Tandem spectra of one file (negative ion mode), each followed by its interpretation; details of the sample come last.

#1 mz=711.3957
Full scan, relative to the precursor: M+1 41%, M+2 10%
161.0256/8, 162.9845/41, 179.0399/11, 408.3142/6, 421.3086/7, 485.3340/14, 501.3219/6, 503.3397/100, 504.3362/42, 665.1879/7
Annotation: Fragment formulas: 503.3397 C30H47O6-, 485.3340 C23H49O10-, 421.3086 C29H41O2-. Tentative composition C37H59O13-. Confidence 0.80. It comes off at 18 s. CE 20.

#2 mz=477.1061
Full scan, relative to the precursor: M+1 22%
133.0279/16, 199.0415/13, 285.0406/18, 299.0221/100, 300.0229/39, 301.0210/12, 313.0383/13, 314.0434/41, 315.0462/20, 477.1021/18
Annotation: Composition C22H21O12-; not identified further. This scan alone may not settle the call. It comes off at 22 s. CE 20.

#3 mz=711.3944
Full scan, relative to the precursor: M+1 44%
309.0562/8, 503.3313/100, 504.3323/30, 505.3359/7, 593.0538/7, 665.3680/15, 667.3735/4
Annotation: Tentative composition C37H59O13-. Much of the strong signal is not assigned to this ion. It comes off at 22 s. CE 20.

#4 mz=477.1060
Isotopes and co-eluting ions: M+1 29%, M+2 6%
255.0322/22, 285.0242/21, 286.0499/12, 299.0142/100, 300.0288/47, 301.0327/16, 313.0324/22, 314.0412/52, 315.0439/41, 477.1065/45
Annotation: Composition C22H21O12-; not identified further. This scan alone may not settle the call. It comes off at 23 s. CE 20.

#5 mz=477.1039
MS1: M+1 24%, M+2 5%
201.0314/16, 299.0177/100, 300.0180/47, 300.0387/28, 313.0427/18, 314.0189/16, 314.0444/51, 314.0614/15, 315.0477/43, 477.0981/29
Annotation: [M-H]- of C22H22O12; a weak lead is Isorhamnetin-3-O-glucoside, COc1cc(-c2oc3cc(O)cc(O)c3c(=O)c2OC2OC(CO)C(O)C(O)C2O)ccc1O or something close to it. Confidence 0.59. It comes off at 24 s. CE 20.

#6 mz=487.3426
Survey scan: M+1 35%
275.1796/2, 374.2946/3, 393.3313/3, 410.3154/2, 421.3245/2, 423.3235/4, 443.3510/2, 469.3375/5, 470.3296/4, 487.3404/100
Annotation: Mass differences fit CO2 to 443.3510. Fragment formulas: 443.3510 C29H47O3-, 423.3235 C29H43O2-. Composition C30H47O5-; not identified further. It comes off at 54 s. CE 20.

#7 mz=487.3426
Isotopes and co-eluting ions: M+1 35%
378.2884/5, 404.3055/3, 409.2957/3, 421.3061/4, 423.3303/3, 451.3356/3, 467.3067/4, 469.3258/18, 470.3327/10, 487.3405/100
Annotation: Mass differences fit C6H6 to 409.2957. Composition C30H47O5-; not identified further. It comes off at 54 s. CE 20.

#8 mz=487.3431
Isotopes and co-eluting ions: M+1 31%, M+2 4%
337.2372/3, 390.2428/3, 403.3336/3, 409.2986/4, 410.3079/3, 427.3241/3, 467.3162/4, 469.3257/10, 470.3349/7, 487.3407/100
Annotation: Mass differences fit C2H4O2 to 427.3241, C6H6 to 409.2986. Fragment formulas: 427.3241 C28H43O3-, 409.2986 C24H41O5-, 337.2372 C20H33O4-. Tentative composition C30H47O5-. It comes off at 54 s. CE 20.

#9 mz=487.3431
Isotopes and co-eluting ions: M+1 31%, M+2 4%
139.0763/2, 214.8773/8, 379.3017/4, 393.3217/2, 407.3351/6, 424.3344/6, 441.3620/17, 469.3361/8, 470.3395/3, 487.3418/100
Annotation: Fragment formulas: 379.3017 C27H39O-, 139.0763 C8H11O2-. Composition C30H47O5-; not identified further. It comes off at 54 s. CE 20.

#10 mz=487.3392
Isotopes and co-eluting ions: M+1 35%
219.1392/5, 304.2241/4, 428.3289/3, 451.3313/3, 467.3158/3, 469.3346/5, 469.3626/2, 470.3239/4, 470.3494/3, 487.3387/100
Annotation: Composition C30H47O5-; not identified further. This scan alone may not settle the call. Confidence 0.96. It comes off at 55 s. CE 20.

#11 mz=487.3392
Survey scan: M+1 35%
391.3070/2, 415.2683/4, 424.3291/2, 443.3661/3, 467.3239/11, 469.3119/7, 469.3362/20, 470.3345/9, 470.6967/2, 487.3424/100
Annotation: Composition C30H47O5-; not identified further. This scan alone may not settle the call. It comes off at 55 s. CE 20.

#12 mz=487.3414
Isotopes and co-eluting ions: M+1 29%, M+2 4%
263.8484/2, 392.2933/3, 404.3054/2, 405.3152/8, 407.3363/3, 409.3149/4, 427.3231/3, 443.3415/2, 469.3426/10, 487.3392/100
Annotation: Mass differences fit C2H4O2 to 427.3231. Peaks explained: 427.3231 C28H43O3-, 405.3152 C29H41O-. Tentative composition C30H47O5-. It comes off at 56 s. CE 20.

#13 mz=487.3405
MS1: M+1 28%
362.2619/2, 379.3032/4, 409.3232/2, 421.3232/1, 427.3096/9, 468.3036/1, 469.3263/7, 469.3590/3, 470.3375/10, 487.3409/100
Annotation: Composition C30H47O5-; not identified further. This scan alone may not settle the call. It comes off at 56 s. CE 20.

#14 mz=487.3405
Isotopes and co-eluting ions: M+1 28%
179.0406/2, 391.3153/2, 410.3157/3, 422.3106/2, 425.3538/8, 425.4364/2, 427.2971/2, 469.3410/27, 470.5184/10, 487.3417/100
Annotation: Composition C30H47O5-; not identified further. This scan alone may not settle the call. It comes off at 56 s. CE 20.

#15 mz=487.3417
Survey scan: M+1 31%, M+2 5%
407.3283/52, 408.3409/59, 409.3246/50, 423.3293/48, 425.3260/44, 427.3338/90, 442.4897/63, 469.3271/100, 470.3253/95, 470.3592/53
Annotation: Unassigned. It comes off at 57 s. CE 20.

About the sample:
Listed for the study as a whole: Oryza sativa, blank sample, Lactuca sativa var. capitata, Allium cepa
MS platform: Waters Xevo G2 Q-Tof
Sample metadata: organism: Sesamum indicum; growth med: soil (promix and vermiculite); tissue: leaf, stem
Title: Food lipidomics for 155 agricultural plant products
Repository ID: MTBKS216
